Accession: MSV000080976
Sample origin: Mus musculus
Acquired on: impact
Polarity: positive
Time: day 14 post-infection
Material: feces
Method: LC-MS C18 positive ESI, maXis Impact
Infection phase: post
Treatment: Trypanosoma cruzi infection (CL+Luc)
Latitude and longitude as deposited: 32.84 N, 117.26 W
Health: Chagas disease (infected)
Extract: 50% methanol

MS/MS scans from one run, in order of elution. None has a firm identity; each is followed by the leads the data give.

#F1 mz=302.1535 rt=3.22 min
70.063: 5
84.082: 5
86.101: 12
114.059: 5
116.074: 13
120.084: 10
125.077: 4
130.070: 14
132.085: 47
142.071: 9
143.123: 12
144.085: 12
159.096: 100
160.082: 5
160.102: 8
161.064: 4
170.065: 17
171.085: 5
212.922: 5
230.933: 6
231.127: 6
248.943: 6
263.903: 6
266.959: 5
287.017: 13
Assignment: Ion formula probably C16H20N3O3+. A better scan would help confirm this. Some main peaks are unassigned, so the spectrum may be mixed.

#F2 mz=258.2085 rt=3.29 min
81.074: 5
95.089: 6
198.932: 6
216.943: 9
222.188: 36 <C14H24NO+>
223.193: 7
234.954: 47
236.952: 8
240.199: 100 <C14H26NO2+>
241.202: 8
252.961: 17
258.209: 39 <precursor>
Assignment: Ion C14H28NO3+, likely [M+H]+ of C14H27NO3; structure open. A better scan would help confirm this. (p = 0.87)

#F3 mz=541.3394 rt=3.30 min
112.116: 10
129.143: 14
151.079: 7
155.120: 4 <C8H15N2O+>
191.074: 69
192.076: 10
206.119: 5 <C12H16NO2+>
247.148: 3
248.132: 11
249.130: 4 <C18H17O+>
278.201: 3
303.173: 5
319.206: 7
320.213: 3 <C21H26N3+>
351.279: 4
360.232: 4
362.248: 7
377.257: 31 <C20H33N4O3+>
378.261: 6
393.287: 5 <C21H37N4O3+>
395.487: 8
442.489: 4
451.490: 4
467.259: 5 <C27H35N2O5+>
498.497: 5
507.502: 4
524.308: 4
541.340: 100 <precursor>
Assignment: Ion C30H45N4O5+, likely [M+H]+ of C30H44N4O5; structure open. (p = 0.86)

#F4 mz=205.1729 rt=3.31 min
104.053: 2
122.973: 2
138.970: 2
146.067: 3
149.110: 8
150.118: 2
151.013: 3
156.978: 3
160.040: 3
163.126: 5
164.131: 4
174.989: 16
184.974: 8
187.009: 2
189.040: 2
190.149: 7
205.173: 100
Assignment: Mass differences fit C3H6 to 163.126, C4H8 to 149.110.

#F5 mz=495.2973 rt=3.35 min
84.086: 5
98.101: 4
100.080: 4
112.115: 8
120.061: 3
129.143: 8
155.122: 21
212.178: 3 <C11H22N3O+>
225.094: 7 <C15H13O2+>
229.205: 9
251.073: 9 <C16H11O3+>
253.089: 5 <C16H13O3+>
265.088: 31 <C17H13O3+>
266.093: 4
271.100: 3
350.176: 3 <C22H24NO3+>
421.214: 13 <C25H29N2O4+>
422.219: 3
450.236: 4
452.257: 9 <C26H34N3O4+>
453.261: 4
464.256: 6 <C27H34N3O4+>
466.271: 26 <C27H36N3O4+>
467.274: 9
478.272: 13 <C28H36N3O4+>
479.276: 3
493.283: 37
495.298: 100 <precursor>
Assignment: Ion formula probably C28H39N4O4+. A better scan would help confirm this. (p = 0.71).
Chance of each structure for C28H38N4O4 [M+H]+: O=C1CC2NCCCNCCCCN(CCCN1)C(=O)CCc1ccc(O)c(c1)Oc1ccc2cc1 (in silico) (0.11); none of these (0.89)

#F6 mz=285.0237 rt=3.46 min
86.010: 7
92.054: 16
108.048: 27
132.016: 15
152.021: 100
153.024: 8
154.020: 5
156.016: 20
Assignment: Ion formula probably C10H10ClN4O2S+.

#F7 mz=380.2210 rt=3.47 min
74.066: 5
86.101: 19
101.075: 6
120.087: 10
142.126: 19
143.123: 5
166.090: 5
187.148: 100 <C14H19+>
188.152: 8
Assignment: Ion C19H30N3O5+, likely [M+H]+ of C19H29N3O5; structure open. (p = 0.92).
Chance of each structure for C19H29N3O5 [M+H]+: Thr-Leu-Phe, CC(C)CC(NC(=O)C(N)C(C)O)C(=O)NC(Cc1ccccc1)C(=O)O (0.12); Thr-Ile-Phe, CCC(C)C(NC(=O)C(N)C(C)O)C(=O)NC(Cc1ccccc1)C(=O)O (0.11); none of these (0.77)

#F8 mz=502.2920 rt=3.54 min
137.062: 18
179.075: 5
235.148: 14 <C18H19+>
236.131: 100 <C13H18NO3+>
237.135: 12
250.143: 5
253.156: 5 <C13H21N2O3+>
306.219: 13 <C17H28N3O2+>
307.207: 21 <C22H27O+>
324.232: 13
423.327: 4
485.268: 9 <C27H37N2O6+>
502.293: 51 <precursor>
Assignment: Ion formula probably C27H40N3O6+. (p = 0.60).
Chance of each structure for C27H39N3O6 [M+H]+: COc1cc(CCC(=O)NCCCN(CCCCN)C(=O)CCc2ccc(O)c(OC)c2)ccc1O (in silico) (0.09); COc1cc(CCC(=O)NCCCCNCCCNC(=O)CCc2ccc(O)c(OC)c2)ccc1O (in silico) (0.04); none of these (0.87)

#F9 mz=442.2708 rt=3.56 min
72.086: 9
107.053: 12
120.085: 6
147.048: 49
148.050: 7
149.065: 7
187.147: 7
201.057: 23 <C12H9O3+>
202.060: 5
203.123: 5
204.106: 15
205.114: 4
205.136: 17 <C12H17N2O+>
206.121: 100 <C12H16NO2+>
207.125: 13
220.136: 6 <C13H18NO2+>
223.147: 7
256.061: 10 <C14H10NO4+>
276.212: 7
277.194: 27
278.196: 6
294.220: 22 <C16H28N3O2+>
295.224: 5
323.091: 17
324.097: 9
425.245: 7 <C25H33N2O4+>
440.256: 8
442.271: 26 <precursor>
Assignment: Ion C25H36N3O4+, likely [M+H]+ of C25H35N3O4; structure open. A better scan would help confirm this. (p = 0.75).
Chance of each structure for C25H35N3O4 [M+H]+: NCCCCN(CCCNC(=O)CCc1ccc(O)cc1)C(=O)CCc1ccc(O)cc1 (in silico) (0.09); O=C(CCc1ccc(O)cc1)NCCCCNCCCNC(=O)CCc1ccc(O)cc1 (in silico) (0.04); none of these (0.87)

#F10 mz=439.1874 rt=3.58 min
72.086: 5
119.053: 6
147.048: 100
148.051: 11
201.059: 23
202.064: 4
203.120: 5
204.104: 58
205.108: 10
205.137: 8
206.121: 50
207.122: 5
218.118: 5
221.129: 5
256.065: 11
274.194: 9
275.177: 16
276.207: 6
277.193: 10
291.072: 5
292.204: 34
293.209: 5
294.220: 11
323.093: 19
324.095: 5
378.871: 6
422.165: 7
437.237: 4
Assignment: Ion formula probably C24H27N2O6+. A better scan would help confirm this. Some main peaks are unassigned, so the spectrum may be mixed.

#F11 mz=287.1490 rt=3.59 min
91.057: 3
98.981: 5
108.046: 4
109.105: 5
156.015: 7
203.105: 4
215.129: 66 <C11H19O4+>
216.129: 5
234.956: 3
244.939: 4
285.162: 4
287.149: 100 <precursor>
Assignment: Ion C12H24NaO6+, likely [M+Na]+ of C12H24O6; structure open. (p = 0.86).
Chance of each structure for C12H24O6 [M+Na]+: 3-[2-[2-(2-propoxyethoxy)ethoxy]ethoxy]propanoic acid, CCCOCCOCCOCCOCCC(=O)O (0.49); CC(C)OCCOCCOCCOCCC(=O)O (0.03); CC(O)COC(C)COC(C)COC(C)C(=O)O (in silico) (0.03); none of these (0.45)

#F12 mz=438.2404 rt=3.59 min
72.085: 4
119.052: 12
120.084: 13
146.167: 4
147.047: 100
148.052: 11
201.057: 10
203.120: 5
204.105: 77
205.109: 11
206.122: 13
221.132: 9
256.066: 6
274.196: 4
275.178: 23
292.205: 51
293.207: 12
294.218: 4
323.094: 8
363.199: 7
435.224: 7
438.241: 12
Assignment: Composition C25H32N3O4+; not identified further. A better scan would help confirm this. Some main peaks are unassigned, so the spectrum may be mixed.

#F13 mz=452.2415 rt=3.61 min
82.070: 8
86.102: 9
100.078: 23
110.077: 5
120.083: 9 <C8H10N+>
126.094: 6
129.107: 10
146.085: 100
147.087: 6
156.070: 12
166.088: 6 <C9H12NO2+>
187.148: 7 <C14H19+>
213.164: 6 <C16H21+>
222.046: 8
239.181: 5 <C18H23+>
240.064: 8 <C9H10N3O5+>
241.156: 9 <C12H21N2O3+>
258.060: 6
259.167: 23 <C12H23N2O4+>
318.100: 6
347.129: 31
365.139: 22 <C17H21N2O7+>
412.127: 4
414.164: 5
414.857: 5
427.082: 16
450.188: 5
450.218: 5
Assignment: Ion C22H34N3O7+, likely [M+H]+ of C22H33N3O7; structure open. Class: Carboxylic acids and derivatives. A better scan would help confirm this. (p = 0.83)

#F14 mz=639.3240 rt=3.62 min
116.074: 30
120.085: 25
187.147: 18 <C14H19+>
215.143: 14
218.104: 23 <C9H16NO5+>
236.117: 58
251.142: 15
263.143: 100
264.144: 14
265.158: 28 <C14H21N2O3+>
269.151: 17 <C13H21N2O4+>
279.135: 23 <C14H19N2O4+>
293.151: 20 <C15H21N2O4+>
295.167: 37 <C15H23N2O4+>
297.147: 18 <C14H21N2O5+>
313.178: 47 <C15H25N2O5+>
314.180: 13
323.162: 35 <C16H23N2O5+>
324.167: 11
331.190: 39
341.172: 30 <C16H25N2O6+>
349.199: 31
359.184: 16 <C16H27N2O7+>
377.193: 19
440.219: 21
470.230: 11
488.240: 16 <C25H34N3O7+>
555.281: 11
Assignment: Ion formula probably C30H47N4O11+. (p = 0.64).
Chance of each structure for C30H46N4O11 [M+H]+: CC(C)CC(NC(=O)C(NCC(=O)C(O)C(O)C(O)CO)C(C)O)C(=O)NC(Cc1ccccc1)C(=O)N1CCCC1C(=O)O (in silico) (0.14); none of these (0.86)

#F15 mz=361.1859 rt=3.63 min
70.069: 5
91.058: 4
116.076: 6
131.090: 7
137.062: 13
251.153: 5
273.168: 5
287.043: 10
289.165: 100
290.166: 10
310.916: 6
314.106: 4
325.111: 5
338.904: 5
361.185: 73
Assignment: Formula candidates: C21H29O3S+ (56% of fragment height).

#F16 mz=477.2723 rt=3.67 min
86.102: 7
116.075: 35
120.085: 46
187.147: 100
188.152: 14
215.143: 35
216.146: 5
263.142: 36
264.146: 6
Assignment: Ion C24H37N4O6+, likely [M+H]+ of C24H36N4O6; structure open.

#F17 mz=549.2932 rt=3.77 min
86.102: 4
100.080: 16
116.074: 23
120.084: 21
146.085: 100
239.180: 18 <C18H23+>
240.178: 5 <C17H22N+>
241.159: 5 <C17H21O+>
259.168: 64 <C12H23N2O4+>
260.173: 10
263.142: 42
264.144: 12
267.171: 6 <C14H23N2O3+>
287.162: 30 <C13H23N2O5+>
288.163: 4
Assignment: Ion formula probably C27H41N4O8+. (p = 0.63)

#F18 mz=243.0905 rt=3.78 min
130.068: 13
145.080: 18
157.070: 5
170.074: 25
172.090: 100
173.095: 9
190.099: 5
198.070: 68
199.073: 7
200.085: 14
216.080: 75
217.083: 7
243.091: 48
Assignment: [M+H]+ of C12H10N4O2, probably lumichrome, Cc1cc2nc3[nH]c(=O)[nH]c(=O)c3nc2cc1C. Some main peaks are unassigned, so the spectrum may be mixed.

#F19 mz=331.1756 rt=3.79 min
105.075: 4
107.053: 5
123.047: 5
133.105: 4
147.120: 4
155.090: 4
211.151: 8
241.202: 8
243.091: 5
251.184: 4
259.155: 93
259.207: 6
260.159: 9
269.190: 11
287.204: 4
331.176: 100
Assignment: Formula candidates: C20H27O2S+ (76% of fragment height).
